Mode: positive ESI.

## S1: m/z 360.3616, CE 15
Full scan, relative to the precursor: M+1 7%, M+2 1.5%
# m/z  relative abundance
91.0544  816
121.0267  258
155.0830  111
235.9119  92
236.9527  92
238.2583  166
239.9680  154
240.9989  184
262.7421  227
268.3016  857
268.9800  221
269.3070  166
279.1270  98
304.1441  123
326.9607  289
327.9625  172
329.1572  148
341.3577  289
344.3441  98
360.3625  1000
[M]+ of C25H46N; a weak lead is Cetalkonium, CCCCCCCCCCCCCCCC[N+](C)(C)Cc1ccccc1 or something close to it. Observed at 29.6 min.

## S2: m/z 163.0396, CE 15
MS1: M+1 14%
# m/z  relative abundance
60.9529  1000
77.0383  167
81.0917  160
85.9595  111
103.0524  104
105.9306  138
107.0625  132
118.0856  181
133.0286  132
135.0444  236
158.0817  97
Precursor loses CO to 135.0444, CH2O to 133.0286, C3H2O3 to 77.0383. Observed at 29.6 min.

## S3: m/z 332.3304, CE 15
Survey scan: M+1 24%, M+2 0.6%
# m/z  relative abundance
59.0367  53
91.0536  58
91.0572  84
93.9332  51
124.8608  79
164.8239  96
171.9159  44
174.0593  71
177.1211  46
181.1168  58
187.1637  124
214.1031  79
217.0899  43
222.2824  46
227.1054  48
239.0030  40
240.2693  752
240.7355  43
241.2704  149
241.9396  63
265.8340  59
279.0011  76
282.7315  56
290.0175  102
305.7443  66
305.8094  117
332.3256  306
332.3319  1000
[M]+ of C23H42N; a weak lead is Benzyl-dimethyl-tetradecylammonium, CCCCCCCCCCCCCC[N+](C)(C)Cc1ccccc1 or something close to it. Observed at 29.7 min.

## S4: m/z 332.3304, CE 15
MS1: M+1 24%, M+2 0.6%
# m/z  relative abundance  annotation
58.0668  41  C3H8N+
68.0585  33
78.1038  51
91.0557  328  C7H7+
92.0573  79
93.0694  21  C7H9+
119.0863  20  C9H11+
157.0876  62
190.1018  64
198.0391  24
207.0636  45
214.0491  27
228.9758  33
232.1685  43
240.2689  433  C16H34N+ loss of C7H8
240.2765  132
241.2713  152
298.2740  21
300.1620  34
300.7195  37
318.1357  45
325.8607  23
332.3297  1000  precursor
[M]+ of C23H42N; a weak lead is Benzyl-dimethyl-tetradecylammonium, CCCCCCCCCCCCCC[N+](C)(C)Cc1ccccc1 or something close to it. Likely class: Benzene and substituted derivatives. A better scan would help confirm this. Observed at 29.7 min.
Candidates, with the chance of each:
  Benzyl-dimethyl-tetradecylammonium, CCCCCCCCCCCCCC[N+](C)(C)Cc1ccccc1 as [M]+ (53%)
  N-benzylhexadecan-1-amine, CCCCCCCCCCCCCCCCNCc1ccccc1 as [M+H]+ (8%)
  Piptamine(antibiotic), CCCCCCCCCCCCCCCN(C)Cc1ccccc1 as [M+H]+ (4%)
  not listed (35%)

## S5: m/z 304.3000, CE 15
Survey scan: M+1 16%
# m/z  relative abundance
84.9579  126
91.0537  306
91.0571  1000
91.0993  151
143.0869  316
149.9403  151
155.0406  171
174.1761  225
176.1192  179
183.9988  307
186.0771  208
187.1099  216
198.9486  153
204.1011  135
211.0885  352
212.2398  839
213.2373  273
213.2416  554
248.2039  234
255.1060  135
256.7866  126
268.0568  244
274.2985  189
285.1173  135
Ion formula probably C21H38N+. Some main peaks are unassigned, so the spectrum may be mixed. Observed at 29.7 min.

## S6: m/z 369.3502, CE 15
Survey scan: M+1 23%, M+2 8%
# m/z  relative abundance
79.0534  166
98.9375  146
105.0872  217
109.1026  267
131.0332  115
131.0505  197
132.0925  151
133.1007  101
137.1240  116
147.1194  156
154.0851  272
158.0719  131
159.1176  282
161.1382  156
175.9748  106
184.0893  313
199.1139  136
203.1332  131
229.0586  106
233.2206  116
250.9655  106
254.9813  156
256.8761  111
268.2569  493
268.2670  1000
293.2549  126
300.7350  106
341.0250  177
Ion formula probably C27H45+. The call may need more than this one scan. Some main peaks are unassigned, so the spectrum may be mixed. Observed at 29.7 min.

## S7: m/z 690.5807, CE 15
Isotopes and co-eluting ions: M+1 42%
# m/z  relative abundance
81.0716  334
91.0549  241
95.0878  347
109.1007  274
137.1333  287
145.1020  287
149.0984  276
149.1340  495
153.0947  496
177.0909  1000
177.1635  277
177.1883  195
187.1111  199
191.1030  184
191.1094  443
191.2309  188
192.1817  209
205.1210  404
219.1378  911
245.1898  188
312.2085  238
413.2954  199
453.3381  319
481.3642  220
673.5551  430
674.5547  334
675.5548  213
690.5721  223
Precursor loses NH3 to 673.5551. Fragments with one fitting formula: 137.1333 C10H17+. Observed at 29.7 min.

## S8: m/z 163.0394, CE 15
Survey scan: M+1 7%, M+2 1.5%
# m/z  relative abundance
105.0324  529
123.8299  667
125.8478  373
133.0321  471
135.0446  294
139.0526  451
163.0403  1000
Ion formula probably C9H7O3+. Observed at 29.8 min.

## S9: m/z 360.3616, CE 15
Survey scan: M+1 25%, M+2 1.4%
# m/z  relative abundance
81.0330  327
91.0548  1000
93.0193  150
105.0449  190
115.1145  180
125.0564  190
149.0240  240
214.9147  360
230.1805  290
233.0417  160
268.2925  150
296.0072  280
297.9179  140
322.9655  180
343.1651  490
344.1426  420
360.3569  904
[M]+ of C25H46N; a weak lead is Cetalkonium, CCCCCCCCCCCCCCCC[N+](C)(C)Cc1ccccc1 or something close to it. Some main peaks are unassigned, so the spectrum may be mixed. Observed at 29.8 min.

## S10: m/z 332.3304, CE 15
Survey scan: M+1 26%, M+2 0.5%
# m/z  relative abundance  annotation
51.0163  21
65.0391  33  C5H5+
91.0555  307  C7H7+
92.0557  54
92.0589  52
173.0965  28
177.1570  28
205.0417  49
212.2325  119
238.2169  22
240.2685  449  C16H34N+ loss of C7H8
240.7750  47
241.1089  28
241.2722  50
269.0167  47
285.1096  24
295.0508  28
296.1764  22
307.2838  40
309.3687  138
332.3299  1000  precursor
[M]+ of C23H42N; a weak lead is Benzyl-dimethyl-tetradecylammonium, CCCCCCCCCCCCCC[N+](C)(C)Cc1ccccc1 or something close to it. Likely class: Benzene and substituted derivatives. A better scan would help confirm this. Observed at 29.8 min.
Candidates, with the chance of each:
  Benzyl-dimethyl-tetradecylammonium, CCCCCCCCCCCCCC[N+](C)(C)Cc1ccccc1 as [M]+ (53%)
  N-benzylhexadecan-1-amine, CCCCCCCCCCCCCCCCNCc1ccccc1 as [M+H]+ (6%)
  Piptamine(antibiotic), CCCCCCCCCCCCCCCN(C)Cc1ccccc1 as [M+H]+ (5%)
  not listed (36%)

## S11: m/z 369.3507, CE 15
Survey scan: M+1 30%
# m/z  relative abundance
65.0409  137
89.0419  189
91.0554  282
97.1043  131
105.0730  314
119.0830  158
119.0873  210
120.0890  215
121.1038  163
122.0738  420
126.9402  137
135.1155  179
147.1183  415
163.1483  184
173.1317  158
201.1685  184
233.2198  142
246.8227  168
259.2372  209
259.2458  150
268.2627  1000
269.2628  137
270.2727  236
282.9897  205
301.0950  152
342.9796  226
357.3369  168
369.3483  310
Ion formula probably C27H45+. The call may need more than this one scan. Some main peaks are unassigned, so the spectrum may be mixed. Observed at 29.9 min.

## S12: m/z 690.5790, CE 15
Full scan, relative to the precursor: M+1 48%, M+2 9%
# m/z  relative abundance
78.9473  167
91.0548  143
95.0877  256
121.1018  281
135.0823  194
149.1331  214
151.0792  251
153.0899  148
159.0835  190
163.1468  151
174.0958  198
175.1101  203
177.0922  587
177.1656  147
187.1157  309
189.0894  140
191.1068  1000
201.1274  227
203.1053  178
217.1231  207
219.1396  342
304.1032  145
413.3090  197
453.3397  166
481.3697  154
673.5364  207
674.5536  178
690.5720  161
Fragments with one fitting formula: 149.1331 C11H17+, 121.1018 C9H13+. Observed at 29.9 min.

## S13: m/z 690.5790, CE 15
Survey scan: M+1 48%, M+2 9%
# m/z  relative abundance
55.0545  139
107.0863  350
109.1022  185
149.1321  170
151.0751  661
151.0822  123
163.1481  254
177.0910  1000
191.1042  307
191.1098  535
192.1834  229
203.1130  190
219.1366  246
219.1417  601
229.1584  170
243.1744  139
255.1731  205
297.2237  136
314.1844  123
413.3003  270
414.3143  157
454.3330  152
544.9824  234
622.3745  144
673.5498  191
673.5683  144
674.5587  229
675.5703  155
Precursor loses NH3 to 673.5498. Fragments with one fitting formula: 163.1481 C12H19+, 109.1022 C8H13+, 107.0863 C8H11+, 55.0545 C4H7+. Observed at 29.9 min.

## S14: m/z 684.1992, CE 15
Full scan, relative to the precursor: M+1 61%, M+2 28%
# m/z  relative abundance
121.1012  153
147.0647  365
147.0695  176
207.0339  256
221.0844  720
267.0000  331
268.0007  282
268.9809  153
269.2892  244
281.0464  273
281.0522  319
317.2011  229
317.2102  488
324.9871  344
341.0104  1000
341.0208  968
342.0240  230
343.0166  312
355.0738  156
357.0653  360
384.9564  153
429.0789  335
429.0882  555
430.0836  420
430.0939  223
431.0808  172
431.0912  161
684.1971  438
Fragments with one fitting formula: 121.1012 C9H13+. Observed at 30.0 min.

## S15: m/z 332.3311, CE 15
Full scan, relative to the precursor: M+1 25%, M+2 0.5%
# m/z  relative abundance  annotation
68.9074  145
72.0085  66
91.0538  469  C7H7+
91.0574  308
101.8720  121
142.9063  62
151.8871  80
153.1879  70
165.0738  64
185.1463  117
204.0976  62
216.7708  92
226.7434  59
237.8967  66
240.2675  1000  C16H34N+ loss of C7H8
241.2689  78
241.2771  170
248.8588  57
257.2125  64
265.1780  64
268.7696  59
269.0700  80
273.9835  57
280.2804  66
301.1672  59
319.2155  125
327.8747  113
332.3307  973  precursor
[M]+ of C23H42N; a weak lead is Benzyl-dimethyl-tetradecylammonium, CCCCCCCCCCCCCC[N+](C)(C)Cc1ccccc1 or something close to it. Likely class: Benzene and substituted derivatives. Observed at 30.0 min.
Candidates, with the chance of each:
  Benzyl-dimethyl-tetradecylammonium, CCCCCCCCCCCCCC[N+](C)(C)Cc1ccccc1 as [M]+ (62%)
  N-benzylhexadecan-1-amine, CCCCCCCCCCCCCCCCNCc1ccccc1 as [M+H]+ (6%)
  Piptamine(antibiotic), CCCCCCCCCCCCCCCN(C)Cc1ccccc1 as [M+H]+ (5%)
  not listed (27%)

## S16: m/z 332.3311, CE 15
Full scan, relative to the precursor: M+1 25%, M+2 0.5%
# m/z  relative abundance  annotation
58.0651  114  C3H8N+
75.9993  30
91.0558  473  C7H7+
92.0586  75
112.1398  75
130.0642  42
133.1053  47
145.1041  51
156.0813  56
166.9627  37
170.0726  53
194.1129  40
210.1079  47
235.1284  47
240.2681  828  C16H34N+ loss of C7H8
240.7477  33
240.9172  63
241.2727  212
242.2798  39
267.9944  28
276.0957  51
299.0575  39
313.2076  39
315.1738  70
321.3989  72
332.3320  1000  precursor
[M]+ of C23H42N; a weak lead is Benzyl-dimethyl-tetradecylammonium, CCCCCCCCCCCCCC[N+](C)(C)Cc1ccccc1 or something close to it. Likely class: Benzene and substituted derivatives. A better scan would help confirm this. Observed at 30.0 min.
Candidates, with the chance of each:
  Benzyl-dimethyl-tetradecylammonium, CCCCCCCCCCCCCC[N+](C)(C)Cc1ccccc1 as [M]+ (58%)
  N-benzylhexadecan-1-amine, CCCCCCCCCCCCCCCCNCc1ccccc1 as [M+H]+ (5%)
  Piptamine(antibiotic), CCCCCCCCCCCCCCCN(C)Cc1ccccc1 as [M+H]+ (4%)
  not listed (33%)

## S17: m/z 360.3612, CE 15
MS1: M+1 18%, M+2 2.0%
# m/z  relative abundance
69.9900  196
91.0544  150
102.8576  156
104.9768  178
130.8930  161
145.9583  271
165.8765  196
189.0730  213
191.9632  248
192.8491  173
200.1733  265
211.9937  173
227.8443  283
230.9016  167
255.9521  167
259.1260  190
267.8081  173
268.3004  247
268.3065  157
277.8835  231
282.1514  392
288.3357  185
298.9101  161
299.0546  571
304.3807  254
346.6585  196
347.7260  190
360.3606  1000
Ion formula probably C25H46N+. A better scan would help confirm this. Some main peaks are unassigned, so the spectrum may be mixed. Observed at 30.0 min.

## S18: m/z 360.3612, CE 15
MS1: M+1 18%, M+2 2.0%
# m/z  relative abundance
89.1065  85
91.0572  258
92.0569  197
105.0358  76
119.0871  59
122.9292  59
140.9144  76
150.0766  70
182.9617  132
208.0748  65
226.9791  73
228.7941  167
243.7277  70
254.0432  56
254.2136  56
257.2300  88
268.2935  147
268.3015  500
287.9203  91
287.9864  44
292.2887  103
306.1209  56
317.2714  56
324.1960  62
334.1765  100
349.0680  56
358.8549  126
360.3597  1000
[M]+ of C25H46N; a weak lead is Cetalkonium, CCCCCCCCCCCCCCCC[N+](C)(C)Cc1ccccc1 or something close to it. Observed at 30.0 min.

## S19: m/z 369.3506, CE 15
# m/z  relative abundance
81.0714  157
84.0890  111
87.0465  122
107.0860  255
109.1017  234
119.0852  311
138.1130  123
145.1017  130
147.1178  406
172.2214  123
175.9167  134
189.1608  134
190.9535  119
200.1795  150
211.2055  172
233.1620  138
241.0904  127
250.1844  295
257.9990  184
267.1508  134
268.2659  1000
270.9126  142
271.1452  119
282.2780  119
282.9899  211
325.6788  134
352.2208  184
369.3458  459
Ion formula probably C27H45+. The call may need more than this one scan. Some main peaks are unassigned, so the spectrum may be mixed. Observed at 30.1 min.

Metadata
Acquired on: Waters SYNAPT G2-S
